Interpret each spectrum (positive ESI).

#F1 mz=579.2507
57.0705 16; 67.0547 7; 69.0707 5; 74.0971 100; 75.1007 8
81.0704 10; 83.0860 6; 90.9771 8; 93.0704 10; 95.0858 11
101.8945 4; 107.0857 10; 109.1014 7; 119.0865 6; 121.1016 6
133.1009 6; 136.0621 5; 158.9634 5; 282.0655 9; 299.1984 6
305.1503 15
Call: By mass alone: 136.0621 C5H6N5+, 121.1016 C9H13+, 109.1014 C8H13+, 107.0857 C8H11+, 95.0858 C7H11+, 93.0704 C7H9+, 83.0860 C6H11+, 81.0704 C6H9+, 67.0547 C5H7+. Formula: undetermined. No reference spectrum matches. Eluted at 605 s.

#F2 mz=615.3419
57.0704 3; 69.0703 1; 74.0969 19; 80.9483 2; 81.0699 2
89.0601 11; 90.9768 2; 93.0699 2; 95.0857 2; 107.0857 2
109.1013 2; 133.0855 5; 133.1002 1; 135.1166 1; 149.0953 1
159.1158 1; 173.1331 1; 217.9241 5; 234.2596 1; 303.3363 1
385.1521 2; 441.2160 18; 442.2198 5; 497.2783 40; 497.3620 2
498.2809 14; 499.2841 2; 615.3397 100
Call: By mass alone: 109.1013 C8H13+, 89.0601 C4H9O2+, 81.0699 C6H9+, 74.0969 C4H12N+, 57.0704 C4H9+. Formula: undetermined. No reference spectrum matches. Eluted at 611 s.

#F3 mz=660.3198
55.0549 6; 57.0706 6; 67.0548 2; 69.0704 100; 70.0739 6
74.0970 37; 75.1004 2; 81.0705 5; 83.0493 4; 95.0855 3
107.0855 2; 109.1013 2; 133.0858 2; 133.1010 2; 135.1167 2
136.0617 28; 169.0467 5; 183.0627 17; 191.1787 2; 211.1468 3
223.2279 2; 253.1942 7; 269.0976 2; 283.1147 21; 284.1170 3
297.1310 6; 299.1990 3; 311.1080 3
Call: By mass alone: 136.0617 C5H6N5+, 74.0970 C4H12N+, 69.0704 C5H9+. Formula: undetermined. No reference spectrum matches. Eluted at 612 s.

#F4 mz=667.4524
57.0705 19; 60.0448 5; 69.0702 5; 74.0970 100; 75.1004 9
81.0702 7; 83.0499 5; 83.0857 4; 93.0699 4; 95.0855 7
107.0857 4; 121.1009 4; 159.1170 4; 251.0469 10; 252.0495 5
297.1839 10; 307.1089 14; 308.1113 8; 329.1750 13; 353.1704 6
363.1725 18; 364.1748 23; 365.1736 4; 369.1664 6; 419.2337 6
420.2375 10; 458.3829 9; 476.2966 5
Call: By mass alone: 95.0855 C7H11+, 81.0702 C6H9+, 74.0970 C4H12N+, 69.0702 C5H9+, 60.0448 C2H6NO+. Formula: undetermined. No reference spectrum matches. Eluted at 612 s.

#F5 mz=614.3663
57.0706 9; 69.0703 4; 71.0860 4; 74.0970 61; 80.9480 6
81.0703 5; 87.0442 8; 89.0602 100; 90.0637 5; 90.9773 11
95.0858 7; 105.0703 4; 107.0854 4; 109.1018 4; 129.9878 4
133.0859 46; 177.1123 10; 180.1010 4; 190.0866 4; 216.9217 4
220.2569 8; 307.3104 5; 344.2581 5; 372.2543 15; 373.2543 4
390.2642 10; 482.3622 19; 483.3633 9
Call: By mass alone: 133.0859 C6H13O3+, 95.0858 C7H11+, 89.0602 C4H9O2+, 87.0442 C4H7O2+, 74.0970 C4H12N+. Formula: undetermined. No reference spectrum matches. Eluted at 616 s.

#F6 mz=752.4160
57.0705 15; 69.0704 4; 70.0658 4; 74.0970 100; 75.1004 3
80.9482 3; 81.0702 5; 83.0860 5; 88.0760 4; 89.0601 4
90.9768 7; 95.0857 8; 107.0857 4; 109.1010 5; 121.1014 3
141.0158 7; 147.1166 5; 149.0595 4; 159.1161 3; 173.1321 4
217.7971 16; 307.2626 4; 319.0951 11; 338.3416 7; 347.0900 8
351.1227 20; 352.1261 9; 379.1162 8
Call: By mass alone: 109.1010 C8H13+, 95.0857 C7H11+, 81.0702 C6H9+, 74.0970 C4H12N+. Formula: undetermined. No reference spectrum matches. Eluted at 618 s.

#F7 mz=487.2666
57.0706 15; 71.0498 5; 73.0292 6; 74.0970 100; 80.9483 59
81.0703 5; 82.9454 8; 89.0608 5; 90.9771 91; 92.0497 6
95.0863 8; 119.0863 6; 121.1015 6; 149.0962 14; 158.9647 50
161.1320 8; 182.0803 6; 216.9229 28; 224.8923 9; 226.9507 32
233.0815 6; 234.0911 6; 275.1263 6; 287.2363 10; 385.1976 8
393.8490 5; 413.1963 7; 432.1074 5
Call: By mass alone: 149.0962 C10H13O+, 121.1015 C9H13+, 92.0497 C6H6N+, 74.0970 C4H12N+. Formula: undetermined. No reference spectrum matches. Eluted at 619 s.

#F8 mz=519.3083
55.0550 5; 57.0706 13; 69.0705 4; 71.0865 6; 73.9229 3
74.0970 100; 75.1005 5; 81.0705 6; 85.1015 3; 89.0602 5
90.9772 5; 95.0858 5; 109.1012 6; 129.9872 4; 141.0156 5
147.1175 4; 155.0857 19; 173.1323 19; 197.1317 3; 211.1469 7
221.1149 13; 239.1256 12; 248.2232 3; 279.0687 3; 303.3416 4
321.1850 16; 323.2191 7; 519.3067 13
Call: Best ion formula, uncertain: C31H44NaO5+. Another ion of the same compound would help confirm this. Eluted at 619 s.

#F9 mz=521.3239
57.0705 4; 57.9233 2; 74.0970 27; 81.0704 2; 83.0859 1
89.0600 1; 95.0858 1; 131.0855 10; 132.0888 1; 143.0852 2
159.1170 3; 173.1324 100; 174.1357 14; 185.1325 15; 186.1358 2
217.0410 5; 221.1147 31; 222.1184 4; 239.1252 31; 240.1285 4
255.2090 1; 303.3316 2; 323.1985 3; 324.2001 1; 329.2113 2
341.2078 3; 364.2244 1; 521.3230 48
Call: Likely formula C31H46O5 ([M+Na]+, ion C31H46NaO5+). Another ion of the same compound would help confirm this. (p = 0.70). Eluted at 621 s.
Annotated peaks: 131.0855 = C10H11+; 173.1324 = C13H17+; 185.1325 = C14H17+; 221.1147 = C11H18NaO3+; 239.1252 = C11H20NaO4+; 521.3230 = C31H46NaO5+ precursor

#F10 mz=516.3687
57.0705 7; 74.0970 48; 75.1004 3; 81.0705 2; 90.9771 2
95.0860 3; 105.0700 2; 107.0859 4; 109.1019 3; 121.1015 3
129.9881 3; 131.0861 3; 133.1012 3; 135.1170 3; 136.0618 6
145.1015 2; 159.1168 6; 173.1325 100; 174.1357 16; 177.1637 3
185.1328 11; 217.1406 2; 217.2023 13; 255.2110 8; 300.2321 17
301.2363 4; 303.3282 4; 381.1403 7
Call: By mass alone: 173.1325 C13H17+, 159.1168 C12H15+, 136.0618 C5H6N5+. Formula: undetermined. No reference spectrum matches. Eluted at 621 s.

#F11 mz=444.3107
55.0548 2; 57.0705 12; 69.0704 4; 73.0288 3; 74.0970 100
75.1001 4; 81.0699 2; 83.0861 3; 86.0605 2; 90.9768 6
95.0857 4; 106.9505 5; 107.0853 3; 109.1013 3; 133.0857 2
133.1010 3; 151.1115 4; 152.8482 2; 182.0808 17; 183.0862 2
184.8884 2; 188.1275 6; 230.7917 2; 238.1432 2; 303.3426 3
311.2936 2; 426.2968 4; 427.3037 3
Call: Likely formula C27H41NO4 ([M+H]+, ion C27H42NO4+). (p = 0.74). Eluted at 622 s.
Annotated peaks: 57.0705 = C4H9+; 69.0704 = C5H9+; 74.0970 = C4H12N+; 182.0808 = C9H12NO3+; 188.1275 = C9H18NO3+

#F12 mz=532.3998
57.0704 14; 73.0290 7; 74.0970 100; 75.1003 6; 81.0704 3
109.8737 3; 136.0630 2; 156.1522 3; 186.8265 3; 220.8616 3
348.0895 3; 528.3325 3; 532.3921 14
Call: Best ion formula, uncertain: C32H54NO5+. Another ion of the same compound would help confirm this. (p = 0.80). Eluted at 628 s.
Annotated peaks: 57.0704 = C4H9+; 73.0290 = C3H5O2+; 74.0970 = C4H12N+

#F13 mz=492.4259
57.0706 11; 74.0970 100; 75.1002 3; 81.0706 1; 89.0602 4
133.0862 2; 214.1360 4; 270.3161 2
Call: Best ion formula, uncertain: C27H58NO6+. Another ion of the same compound would help confirm this. (p = 0.58). Eluted at 629 s.
Annotated peaks: 57.0706 = C4H9+; 74.0970 = C4H12N+

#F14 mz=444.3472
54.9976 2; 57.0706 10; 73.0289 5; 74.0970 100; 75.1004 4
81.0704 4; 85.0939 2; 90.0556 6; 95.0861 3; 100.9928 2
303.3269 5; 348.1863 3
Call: Best ion formula, uncertain: C28H46NO3+. (p = 0.79). Eluted at 633 s.
Possible structures for C28H45NO3 [M+H]+ (probability): 11% CC(=O)OC1CCC2(C)C(CC=C3C2CCC2(C)C3CCC2C(C)C(=O)NCC(C)C)C1; 5% CCCCNC(=O)C(C)C1CCC2C3=CCC4CC(OC(C)=O)CCC4(C)C3CCC21C; 84% none of these
Annotated peaks: 57.0706 = C4H9+; 73.0289 = C3H5O2+; 74.0970 = C4H12N+; 81.0704 = C6H9+; 90.0556 = C3H8NO2+

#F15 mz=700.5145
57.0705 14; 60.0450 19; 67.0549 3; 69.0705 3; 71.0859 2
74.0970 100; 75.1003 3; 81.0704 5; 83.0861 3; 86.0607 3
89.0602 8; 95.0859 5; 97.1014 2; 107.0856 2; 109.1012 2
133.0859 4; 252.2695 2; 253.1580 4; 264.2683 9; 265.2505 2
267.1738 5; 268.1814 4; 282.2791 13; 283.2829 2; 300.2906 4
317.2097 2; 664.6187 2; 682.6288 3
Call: Best ion formula, uncertain: C42H70NO7+. (p = 0.57). Eluted at 633 s.
Possible structures (probability): 14% Mutadione D, CCCCCCCCCCCCCCCC1=C(O)C(=O)C2(C(=O)Oc3cc(O)c(O)c(CCCCCCCCCCCCCCC)c32)C1=O as [M+NH4]+; 4% CCCCNC(C)(COC1C(OC(C)=O)CC23COCC1(C)C2CCC1C3=CC(=O)C2(C)C(C(=O)O)C(C)(C(C)C(C)C)CCC12C)C(C)C as [M+H]+; 82% none of these
Annotated peaks: 57.0705 = C4H9+; 60.0450 = C2H6NO+; 74.0970 = C4H12N+; 81.0704 = C6H9+; 95.0859 = C7H11+; 264.2683 = C18H34N+; 267.1738 = C19H23O+; 282.2791 = C18H36NO+

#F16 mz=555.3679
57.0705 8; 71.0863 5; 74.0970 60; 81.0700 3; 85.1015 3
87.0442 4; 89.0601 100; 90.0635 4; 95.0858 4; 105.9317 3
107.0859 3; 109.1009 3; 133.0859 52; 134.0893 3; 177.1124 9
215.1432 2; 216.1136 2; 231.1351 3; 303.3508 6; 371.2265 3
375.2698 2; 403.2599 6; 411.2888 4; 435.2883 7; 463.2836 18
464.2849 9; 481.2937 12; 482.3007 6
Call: By mass alone: 133.0859 C6H13O3+, 89.0601 C4H9O2+, 74.0970 C4H12N+. Formula: undetermined. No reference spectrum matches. Eluted at 634 s.

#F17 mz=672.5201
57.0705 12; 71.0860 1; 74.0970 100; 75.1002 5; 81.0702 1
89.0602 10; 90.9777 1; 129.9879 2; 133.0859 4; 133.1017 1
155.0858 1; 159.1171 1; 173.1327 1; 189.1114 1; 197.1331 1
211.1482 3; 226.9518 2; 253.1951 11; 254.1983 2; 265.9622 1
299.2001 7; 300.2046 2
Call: By mass alone: 89.0602 C4H9O2+, 74.0970 C4H12N+. Formula: undetermined. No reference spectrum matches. Eluted at 647 s.

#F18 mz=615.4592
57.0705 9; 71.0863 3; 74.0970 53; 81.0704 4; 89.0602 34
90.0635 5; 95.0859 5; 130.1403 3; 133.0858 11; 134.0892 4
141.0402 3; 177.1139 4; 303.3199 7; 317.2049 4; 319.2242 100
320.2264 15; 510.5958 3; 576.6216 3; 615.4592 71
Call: Best ion formula, uncertain: C33H68KO7+. Another ion of the same compound would help confirm this. Eluted at 650 s.

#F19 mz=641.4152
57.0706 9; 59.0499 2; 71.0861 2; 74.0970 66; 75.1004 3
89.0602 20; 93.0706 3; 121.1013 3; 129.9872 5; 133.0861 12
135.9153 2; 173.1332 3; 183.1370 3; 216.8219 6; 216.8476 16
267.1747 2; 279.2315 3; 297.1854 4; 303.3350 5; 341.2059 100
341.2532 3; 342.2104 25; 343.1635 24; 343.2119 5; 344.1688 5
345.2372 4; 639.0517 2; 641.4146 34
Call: By mass alone: 133.0861 C6H13O3+, 89.0602 C4H9O2+, 74.0970 C4H12N+. Formula: undetermined. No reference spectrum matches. Eluted at 656 s.

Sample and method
Source given for the study: environmental samples
Acquired on: Q Exactive HF
Preparation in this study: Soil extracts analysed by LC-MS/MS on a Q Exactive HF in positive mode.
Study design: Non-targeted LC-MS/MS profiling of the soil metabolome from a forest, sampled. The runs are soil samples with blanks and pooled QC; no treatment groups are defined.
Material: forest soil
Setting: forest
Method: positive mode LC-MS/MS, Q Exactive HF
Project: Tuebingen Forest Soil Meta-Metabolome
